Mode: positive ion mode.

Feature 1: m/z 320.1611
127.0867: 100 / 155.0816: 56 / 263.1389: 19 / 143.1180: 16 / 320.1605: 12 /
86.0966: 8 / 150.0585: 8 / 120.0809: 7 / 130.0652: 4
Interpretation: [M+H]+ of C16H21N3O4; probably Gly-Pro-Phe, NCC(=O)N1CCCC1C(=O)NC(Cc1ccccc1)C(=O)O or a near isomer. (p = 0.72). Eluted at 115 s.
Chance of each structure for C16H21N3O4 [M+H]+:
- Gly-Pro-Phe, NCC(=O)N1CCCC1C(=O)NC(Cc1ccccc1)C(=O)O: 0.72
- not listed: 0.28

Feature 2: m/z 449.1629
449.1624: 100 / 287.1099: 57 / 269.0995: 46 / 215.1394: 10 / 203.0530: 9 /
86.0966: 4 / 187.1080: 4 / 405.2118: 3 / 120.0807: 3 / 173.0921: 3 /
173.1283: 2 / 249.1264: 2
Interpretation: Mass differences fit C6H10O5 to 287.1099, C6H12O6 to 269.0995. C17H30NaO12+; most likely C17H30O12 as [M+Na]+. No structure assigned. A better scan would help confirm this. (p = 0.86). Eluted at 117 s.

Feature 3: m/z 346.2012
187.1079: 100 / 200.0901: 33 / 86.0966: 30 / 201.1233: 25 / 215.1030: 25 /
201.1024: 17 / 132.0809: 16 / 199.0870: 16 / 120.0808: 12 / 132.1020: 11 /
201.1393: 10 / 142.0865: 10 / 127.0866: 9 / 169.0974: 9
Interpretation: Best ion formula, uncertain: C20H28NO4+. Much of the strong signal is not assigned to this ion. Eluted at 118 s.

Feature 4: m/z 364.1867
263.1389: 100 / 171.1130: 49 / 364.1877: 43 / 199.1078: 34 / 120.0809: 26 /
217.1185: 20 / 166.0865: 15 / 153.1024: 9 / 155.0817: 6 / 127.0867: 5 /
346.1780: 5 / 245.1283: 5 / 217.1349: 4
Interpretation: [M+H]+ of C18H25N3O5; probably Thr-Pro-Phe, CC(O)C(N)C(=O)N1CCCC1C(=O)NC(Cc1ccccc1)C(=O)O or a near isomer. Likely class: Polypeptides. (p = 0.76). Eluted at 118 s.
Chance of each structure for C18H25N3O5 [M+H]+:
- Thr-Pro-Phe, CC(O)C(N)C(=O)N1CCCC1C(=O)NC(Cc1ccccc1)C(=O)O: 0.76
- not listed: 0.24

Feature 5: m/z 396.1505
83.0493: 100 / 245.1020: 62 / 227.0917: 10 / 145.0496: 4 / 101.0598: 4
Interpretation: C15H26NO11+; most likely C15H22O11 as [M+NH4]+. No structure assigned. Likely class: Saccharolipids. (p = 0.86). Eluted at 119 s.

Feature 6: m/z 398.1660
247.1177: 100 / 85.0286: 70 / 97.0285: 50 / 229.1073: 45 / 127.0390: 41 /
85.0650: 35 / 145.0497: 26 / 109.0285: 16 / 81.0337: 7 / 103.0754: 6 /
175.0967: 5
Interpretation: C15H28NO11+; most likely C15H24O11 as [M+NH4]+. No structure assigned. (p = 0.86). Eluted at 124 s.

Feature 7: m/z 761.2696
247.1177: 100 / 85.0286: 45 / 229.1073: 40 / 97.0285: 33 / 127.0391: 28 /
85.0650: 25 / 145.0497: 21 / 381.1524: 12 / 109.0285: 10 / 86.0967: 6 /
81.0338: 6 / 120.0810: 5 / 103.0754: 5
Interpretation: [M+Na]+ of C30H42N8O14; a weak lead is Amychelin, O=CN(O)CCCC(NC(=O)C(CO)NC(=O)C(CO)NC(=O)C(CO)NC(=O)C1COC(c2ccccc2O)=N1)C(=O)NC1CCCN(O)C1=O or something close to it. This ion alone may not settle the call. (p = 0.50). Eluted at 125 s.

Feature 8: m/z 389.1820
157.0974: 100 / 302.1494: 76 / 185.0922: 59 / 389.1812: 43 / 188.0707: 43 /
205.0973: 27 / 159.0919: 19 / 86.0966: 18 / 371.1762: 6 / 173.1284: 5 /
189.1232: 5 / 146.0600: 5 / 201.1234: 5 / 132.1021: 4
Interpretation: [M+H]+ of C19H24N4O5; a weak lead is NC(CO)C(=O)N1CCCC1C(=O)NC(Cc1c[nH]c2ccccc12)C(=O)O or something close to it. Likely class: Carboxylic acids and derivatives. (p = 0.51). Eluted at 127 s.
Chance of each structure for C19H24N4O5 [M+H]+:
- NC(CO)C(=O)N1CCCC1C(=O)NC(Cc1c[nH]c2ccccc12)C(=O)O: 0.38
- not listed: 0.62

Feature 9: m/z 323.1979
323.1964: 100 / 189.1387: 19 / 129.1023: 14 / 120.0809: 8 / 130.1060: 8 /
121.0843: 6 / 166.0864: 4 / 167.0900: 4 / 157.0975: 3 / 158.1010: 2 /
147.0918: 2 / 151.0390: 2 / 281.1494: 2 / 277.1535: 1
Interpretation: Fragments with one fitting formula: 147.0918 C9H11N2+, 120.0809 C8H10N+. Often a marker: 120.0809 (phenylalanine immonium); isomers are possible. Ranked ion formulas (unconfirmed): C17H27N2O4+, score 0.09. Eluted at 129 s.

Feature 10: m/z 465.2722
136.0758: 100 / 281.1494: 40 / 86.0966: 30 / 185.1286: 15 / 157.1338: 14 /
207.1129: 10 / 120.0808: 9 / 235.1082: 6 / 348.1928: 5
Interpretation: C23H37N4O6+; most likely C23H36N4O6 as [M+H]+. No structure assigned. (p = 0.82). Eluted at 134 s.

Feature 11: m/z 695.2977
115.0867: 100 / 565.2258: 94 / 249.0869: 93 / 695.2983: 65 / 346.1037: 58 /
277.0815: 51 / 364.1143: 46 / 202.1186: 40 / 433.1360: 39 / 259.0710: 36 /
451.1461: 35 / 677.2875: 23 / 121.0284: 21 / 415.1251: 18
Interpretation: Mass differences fit H2O to 677.2875. Fragments with one fitting formula: 115.0867 C5H11N2O+. Ranked ion formulas (unconfirmed): C28H47N4O16+, score 0.44. Eluted at 134 s.

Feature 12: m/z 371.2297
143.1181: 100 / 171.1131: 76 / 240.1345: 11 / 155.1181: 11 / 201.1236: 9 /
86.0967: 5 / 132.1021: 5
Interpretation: Main product ions: 171.1131 C8H15N2O2+, 143.1181 C7H15N2O+. Best ion formula, uncertain: C17H31N4O5+. (p = 0.83). Eluted at 137 s.

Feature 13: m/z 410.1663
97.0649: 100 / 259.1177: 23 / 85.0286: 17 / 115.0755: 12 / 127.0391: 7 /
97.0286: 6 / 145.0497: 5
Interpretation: Fragments with one fitting formula: 97.0286 C5H5O2+, 85.0286 C4H5O2+. Ranked ion formulas (unconfirmed): C16H28NO11+, score 0.86. The first would be C16H24O11 as [M+NH4]+. Eluted at 140 s.

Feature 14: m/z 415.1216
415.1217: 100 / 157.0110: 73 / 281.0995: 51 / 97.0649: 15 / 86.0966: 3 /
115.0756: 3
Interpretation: No annotation. Eluted at 141 s.

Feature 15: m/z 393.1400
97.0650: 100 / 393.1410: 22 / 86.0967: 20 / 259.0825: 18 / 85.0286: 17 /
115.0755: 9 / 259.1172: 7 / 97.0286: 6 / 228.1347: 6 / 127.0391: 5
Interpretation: Fragments with one fitting formula: 86.0967 C5H12N+, 85.0286 C4H5O2+. Often a marker: 86.0967 (leucine or isoleucine immonium); isomers are possible. Ranked ion formulas (unconfirmed): C17H21N4O7+, score 0.49. Eluted at 141 s.

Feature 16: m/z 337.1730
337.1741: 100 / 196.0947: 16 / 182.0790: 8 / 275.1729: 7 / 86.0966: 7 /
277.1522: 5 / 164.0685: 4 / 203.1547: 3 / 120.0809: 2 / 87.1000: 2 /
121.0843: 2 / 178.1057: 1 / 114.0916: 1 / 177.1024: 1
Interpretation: Mass differences fit C2H4O2 to 277.1522. Best ion formula, uncertain: C15H26N2NaO5+. (p = 0.81). Eluted at 142 s.

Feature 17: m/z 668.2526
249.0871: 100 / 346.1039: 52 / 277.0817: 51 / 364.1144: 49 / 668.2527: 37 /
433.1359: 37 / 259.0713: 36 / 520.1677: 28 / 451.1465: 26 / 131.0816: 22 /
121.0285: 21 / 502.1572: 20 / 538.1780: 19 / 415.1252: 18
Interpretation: Fragments with one fitting formula: 131.0816 C5H11N2O2+. Ranked ion formulas (unconfirmed): C26H42N3O17+, score 0.15. Eluted at 143 s.

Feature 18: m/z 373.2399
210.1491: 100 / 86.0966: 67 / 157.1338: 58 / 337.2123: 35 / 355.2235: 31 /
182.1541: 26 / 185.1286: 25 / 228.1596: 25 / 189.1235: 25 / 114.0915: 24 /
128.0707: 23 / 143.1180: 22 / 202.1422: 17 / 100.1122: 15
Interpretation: Fragments with one fitting formula: 100.1122 C6H14N+, 86.0966 C5H12N+. Often a marker: 86.0966 (leucine or isoleucine immonium); isomers are possible. Eluted at 144 s.

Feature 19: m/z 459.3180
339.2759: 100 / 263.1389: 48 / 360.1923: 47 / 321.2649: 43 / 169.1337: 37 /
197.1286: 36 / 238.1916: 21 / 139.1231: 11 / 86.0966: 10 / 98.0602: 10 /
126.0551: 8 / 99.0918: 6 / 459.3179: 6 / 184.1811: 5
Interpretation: Fragments with one fitting formula: 139.1231 C8H15N2+, 99.0918 C5H11N2+, 86.0966 C5H12N+. Eluted at 145 s.

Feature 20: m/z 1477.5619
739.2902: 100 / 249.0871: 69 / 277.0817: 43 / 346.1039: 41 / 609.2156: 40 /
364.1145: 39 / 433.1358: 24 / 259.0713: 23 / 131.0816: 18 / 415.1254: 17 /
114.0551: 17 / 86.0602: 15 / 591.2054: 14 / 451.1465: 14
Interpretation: Fragments with one fitting formula: 131.0816 C5H11N2O2+, 114.0551 C5H8NO2+, 86.0602 C4H8NO+. Eluted at 147 s.

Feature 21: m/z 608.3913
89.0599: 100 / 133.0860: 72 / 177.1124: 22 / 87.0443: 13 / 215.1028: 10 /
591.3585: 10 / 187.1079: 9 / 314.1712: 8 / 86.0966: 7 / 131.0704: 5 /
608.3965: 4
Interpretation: Fragments with one fitting formula: 89.0599 C4H9O2+, 87.0443 C4H7O2+, 86.0966 C5H12N+. Often a marker: 89.0599 (polyethylene glycol unit); isomers are possible. Ranked ion formulas (unconfirmed): C32H54N3O8+, score 0.22. Eluted at 150 s.

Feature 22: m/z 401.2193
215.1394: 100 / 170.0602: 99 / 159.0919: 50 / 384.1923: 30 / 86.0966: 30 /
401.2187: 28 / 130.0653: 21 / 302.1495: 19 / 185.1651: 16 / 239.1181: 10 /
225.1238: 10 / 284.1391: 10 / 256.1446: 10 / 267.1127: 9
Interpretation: Mass differences fit NH3 to 384.1923. [M+H]+ of C21H28N4O4; a weak lead is CC(C)C(NC(=O)C1CCCN1C(=O)C(N)Cc1c[nH]c2ccccc12)C(=O)O or something close to it. (p = 0.52). Eluted at 150 s.
Chance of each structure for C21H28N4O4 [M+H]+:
- CC(C)C(NC(=O)C1CCCN1C(=O)C(N)Cc1c[nH]c2ccccc12)C(=O)O: 0.43
- CC(C)C(NC(=O)C(N)Cc1c[nH]c2ccccc12)C(=O)N1CCCC1C(=O)O: 0.03
- not listed: 0.54

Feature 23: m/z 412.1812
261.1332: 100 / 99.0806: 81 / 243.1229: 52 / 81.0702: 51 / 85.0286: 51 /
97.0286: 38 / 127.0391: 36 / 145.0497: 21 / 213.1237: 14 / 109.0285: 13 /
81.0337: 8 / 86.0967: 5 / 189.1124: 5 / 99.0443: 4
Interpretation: Ranked ion formulas (unconfirmed): C16H30NO11+, score 0.75. The first would be C16H26O11 as [M+NH4]+. If C16H30NO11+: main product ions: 261.1332 C12H21O6+, 243.1229 C12H19O5+, 99.0806 C6H11O+, 97.0286 C5H5O2+, 85.0286 C4H5O2+, 81.0702 C6H9+. Eluted at 151 s.

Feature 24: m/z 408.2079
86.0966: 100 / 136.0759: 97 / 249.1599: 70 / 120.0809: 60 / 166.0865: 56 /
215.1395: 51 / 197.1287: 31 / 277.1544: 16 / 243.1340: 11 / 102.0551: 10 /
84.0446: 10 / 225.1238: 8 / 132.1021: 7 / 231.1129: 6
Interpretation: Fragments with one fitting formula: 120.0809 C8H10N+, 102.0551 C4H8NO2+, 86.0966 C5H12N+, 84.0446 C4H6NO+. Often a marker: 120.0809 (phenylalanine immonium), 86.0966 (leucine or isoleucine immonium); isomers are possible. Eluted at 152 s.

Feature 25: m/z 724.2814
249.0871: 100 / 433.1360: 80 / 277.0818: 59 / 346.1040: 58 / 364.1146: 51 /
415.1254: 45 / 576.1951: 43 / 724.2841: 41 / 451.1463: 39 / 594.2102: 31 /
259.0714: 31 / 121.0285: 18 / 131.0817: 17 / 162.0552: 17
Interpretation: Fragments with one fitting formula: 131.0817 C5H11N2O2+. Eluted at 152 s.

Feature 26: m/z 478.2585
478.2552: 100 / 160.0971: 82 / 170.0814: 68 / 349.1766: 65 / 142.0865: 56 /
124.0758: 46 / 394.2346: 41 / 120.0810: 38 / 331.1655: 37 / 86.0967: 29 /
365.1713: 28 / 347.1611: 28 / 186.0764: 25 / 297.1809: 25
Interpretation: Fragments with one fitting formula: 142.0865 C7H12NO2+, 120.0810 C8H10N+, 86.0967 C5H12N+. Often a marker: 120.0810 (phenylalanine immonium), 86.0967 (leucine or isoleucine immonium); isomers are possible. Eluted at 153 s.

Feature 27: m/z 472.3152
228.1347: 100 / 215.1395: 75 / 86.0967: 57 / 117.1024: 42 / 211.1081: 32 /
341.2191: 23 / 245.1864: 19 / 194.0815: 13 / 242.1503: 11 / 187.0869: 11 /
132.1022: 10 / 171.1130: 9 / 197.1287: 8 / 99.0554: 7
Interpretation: Fragments with one fitting formula: 132.1022 C6H14NO2+, 117.1024 C5H13N2O+, 99.0554 C4H7N2O+, 86.0967 C5H12N+. Often a marker: 86.0967 (leucine or isoleucine immonium); isomers are possible. Eluted at 154 s.

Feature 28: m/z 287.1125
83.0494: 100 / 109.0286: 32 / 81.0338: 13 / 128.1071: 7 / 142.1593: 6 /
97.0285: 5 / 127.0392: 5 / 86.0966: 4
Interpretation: Best ion formula, uncertain: C13H19O7+. (p = 0.83). Eluted at 154 s.

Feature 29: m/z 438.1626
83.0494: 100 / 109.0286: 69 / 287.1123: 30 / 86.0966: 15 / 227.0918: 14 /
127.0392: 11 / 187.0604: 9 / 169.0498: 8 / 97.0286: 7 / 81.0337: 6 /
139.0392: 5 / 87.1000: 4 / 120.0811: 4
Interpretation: Best ion formula, uncertain: C17H28NO12+. (p = 0.84). Eluted at 154 s.
Chance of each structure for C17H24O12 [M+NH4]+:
- COC(=O)COC1OC(COC(C)=O)C(OC(C)=O)C(OC(C)=O)C1OC(C)=O: 0.30
- CC(=O)OCC1OC(OCCC(=O)O)C(OC(C)=O)C(OC(C)=O)C1OC(C)=O: 0.13
- CC(=O)OC(CO)C1OC(OC(C)=O)C(OC(C)=O)C(OC(C)=O)C1OC(C)=O: 0.07
- not listed: 0.50

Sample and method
Organism: Amycolatopsis
Instrument: Q-Exactive
Preparation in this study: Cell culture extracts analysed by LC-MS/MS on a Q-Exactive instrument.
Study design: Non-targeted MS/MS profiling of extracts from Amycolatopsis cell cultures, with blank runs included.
Material: cell culture extract
Method: Q-Exactive LC-MS/MS
Dataset: Amycolatopsis Extracts
